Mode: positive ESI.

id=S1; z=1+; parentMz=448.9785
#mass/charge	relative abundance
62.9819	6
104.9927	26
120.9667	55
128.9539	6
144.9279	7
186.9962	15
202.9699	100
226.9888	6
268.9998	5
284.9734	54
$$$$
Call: Reads as inorganic or metal-containing ion. Confidence 0.80. RT 7.4 min. Collision energy 35.

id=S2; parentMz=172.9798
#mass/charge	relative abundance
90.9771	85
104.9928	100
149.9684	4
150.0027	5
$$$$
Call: Reads as salt cluster ion (C3H4O4Na3+). Confidence 0.97. RT 7.4 min. Collision energy 35.

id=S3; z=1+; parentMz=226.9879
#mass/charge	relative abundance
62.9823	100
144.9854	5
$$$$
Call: Reads as salt cluster ion (C4H7O5Na4+). Confidence 0.97. RT 7.5 min. Collision energy 35.

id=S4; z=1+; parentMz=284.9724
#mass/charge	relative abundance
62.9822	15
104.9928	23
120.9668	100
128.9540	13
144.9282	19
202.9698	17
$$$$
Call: Reads as inorganic or metal-containing ion. Confidence 0.80. RT 7.5 min. Collision energy 35.

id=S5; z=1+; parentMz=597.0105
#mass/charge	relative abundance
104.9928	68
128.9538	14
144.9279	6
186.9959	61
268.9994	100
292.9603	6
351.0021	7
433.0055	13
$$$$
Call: Reads as salt cluster ion (C14H21O14Na8+). Confidence 0.94. RT 7.5 min. Collision energy 35.

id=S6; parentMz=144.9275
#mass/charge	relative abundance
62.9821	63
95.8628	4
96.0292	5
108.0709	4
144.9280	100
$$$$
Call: Reads as inorganic or metal-containing ion. Confidence 0.65. RT 7.5 min. Collision energy 35.

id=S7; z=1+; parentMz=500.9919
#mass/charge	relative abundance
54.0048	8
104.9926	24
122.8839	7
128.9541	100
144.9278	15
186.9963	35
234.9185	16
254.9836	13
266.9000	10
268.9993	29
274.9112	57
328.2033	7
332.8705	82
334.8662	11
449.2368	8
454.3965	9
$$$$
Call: Reads as inorganic or metal-containing ion. Confidence 0.80. RT 7.5 min. Collision energy 35.

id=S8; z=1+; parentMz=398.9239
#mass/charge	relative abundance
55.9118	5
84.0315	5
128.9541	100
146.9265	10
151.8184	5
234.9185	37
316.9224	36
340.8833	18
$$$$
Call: Reads as inorganic or metal-containing ion. Confidence 0.80. RT 7.5 min. Collision energy 35.

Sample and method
Source: Vibrio cholerae
Instrument: Thermo Fusion Orbitrap
Sample metadata: strain: N16961 background; method: hilic pos; material: bacterial cells
Study: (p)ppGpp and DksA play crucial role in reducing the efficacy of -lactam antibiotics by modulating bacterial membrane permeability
